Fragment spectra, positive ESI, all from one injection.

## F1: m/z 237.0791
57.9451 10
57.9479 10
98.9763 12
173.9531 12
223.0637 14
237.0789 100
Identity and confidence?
Reads as siloxane background ion. This scan alone may not settle the call. RT = 1.8 min

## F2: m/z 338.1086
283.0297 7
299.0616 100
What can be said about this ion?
Reads as siloxane background ion. RT = 1.8 min

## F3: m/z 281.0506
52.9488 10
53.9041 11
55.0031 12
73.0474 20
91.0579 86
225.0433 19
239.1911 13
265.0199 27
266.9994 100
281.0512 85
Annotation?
Reads as siloxane background ion. RT = 1.8 min

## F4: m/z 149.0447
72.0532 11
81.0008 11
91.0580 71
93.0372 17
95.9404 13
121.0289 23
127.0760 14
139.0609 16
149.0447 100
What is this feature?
The ion is C5H9O5+. This ion alone may not settle the call. RT = 1.8 min

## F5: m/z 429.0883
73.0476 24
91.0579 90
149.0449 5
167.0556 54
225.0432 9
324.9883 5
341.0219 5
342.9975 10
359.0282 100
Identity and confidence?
Reads as siloxane background ion. RT = 1.8 min

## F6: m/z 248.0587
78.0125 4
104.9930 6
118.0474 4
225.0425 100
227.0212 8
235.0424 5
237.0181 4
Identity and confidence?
Reads as siloxane background ion. RT = 1.7 min

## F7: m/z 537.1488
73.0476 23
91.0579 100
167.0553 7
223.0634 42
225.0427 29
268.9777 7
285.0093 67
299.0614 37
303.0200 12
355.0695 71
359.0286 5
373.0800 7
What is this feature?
Reads as siloxane background ion. RT = 1.8 min

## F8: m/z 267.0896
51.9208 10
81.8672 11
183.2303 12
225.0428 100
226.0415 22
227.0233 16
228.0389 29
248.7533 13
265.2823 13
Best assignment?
Reads as siloxane background ion. RT = 1.8 min

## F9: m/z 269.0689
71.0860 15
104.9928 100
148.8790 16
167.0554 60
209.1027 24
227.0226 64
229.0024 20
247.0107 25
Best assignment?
Neutral losses: C3H6 to 227.0226. RT = 1.7 min

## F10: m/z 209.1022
135.0805 4
149.0449 12 C5H9O5+
167.0554 100 C5H11O6+
169.0346 5
209.1019 9 precursor
Annotation?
Best ion formula, uncertain: C8H17O6+. RT = 1.8 min.
Structure candidates for C8H16O6 [M+H]+, most likely first: propan-2-yl (2S,3R,4R)-2,3,4,5-tetrahydroxypentanoate, CC(C)OC(=O)C(O)C(O)C(O)CO: 0.19; not listed: 0.81

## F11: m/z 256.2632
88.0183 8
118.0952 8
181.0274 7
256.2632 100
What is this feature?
Best ion formula, uncertain: C16H34NO+. This scan alone may not settle the call. RT = 1.8 min

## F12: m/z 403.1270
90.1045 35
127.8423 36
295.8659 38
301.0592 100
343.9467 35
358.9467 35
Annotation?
Best ion formula, uncertain: C21H20N2NaO5+. This scan alone may not settle the call. Some main peaks are unassigned, so the spectrum may be mixed. RT = 1.8 min

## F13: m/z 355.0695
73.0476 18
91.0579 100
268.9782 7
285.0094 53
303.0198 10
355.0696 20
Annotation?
Reads as siloxane background ion. RT = 1.8 min

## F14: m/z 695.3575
52.9277 15
59.0613 100 C2H7N2+
135.1261 15
271.7932 16
291.6859 18
374.3783 18 C26H48N+
538.5798 16
674.3948 19
Best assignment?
Best ion formula, uncertain: C35H57N2O8P2+. This ion alone may not settle the call. RT = 1.8 min

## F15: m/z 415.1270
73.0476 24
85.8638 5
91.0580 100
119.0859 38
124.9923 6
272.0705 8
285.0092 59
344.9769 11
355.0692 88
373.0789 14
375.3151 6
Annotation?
Reads as siloxane background ion. RT = 1.7 min

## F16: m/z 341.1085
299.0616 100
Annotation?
Reads as siloxane background ion. RT = 1.7 min

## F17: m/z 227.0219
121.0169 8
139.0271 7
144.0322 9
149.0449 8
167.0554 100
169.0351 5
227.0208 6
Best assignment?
Reads as siloxane background ion. RT = 1.7 min

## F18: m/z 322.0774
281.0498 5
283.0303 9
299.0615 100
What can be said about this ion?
Reads as siloxane background ion. RT = 1.8 min

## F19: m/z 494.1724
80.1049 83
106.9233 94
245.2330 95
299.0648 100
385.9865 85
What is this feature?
Reads as siloxane background ion. This scan alone may not settle the call. RT = 1.7 min

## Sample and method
Source: Homo sapiens
Acquired on: Thermo Scientific Q Exactive Orbitrap
Method: lipidomics positive mode
Treatment: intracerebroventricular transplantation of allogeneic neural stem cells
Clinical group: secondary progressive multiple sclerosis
Time: 12 months after transplantation
Material: cerebrospinal fluid
Sample metadata: time group: FU12
Study: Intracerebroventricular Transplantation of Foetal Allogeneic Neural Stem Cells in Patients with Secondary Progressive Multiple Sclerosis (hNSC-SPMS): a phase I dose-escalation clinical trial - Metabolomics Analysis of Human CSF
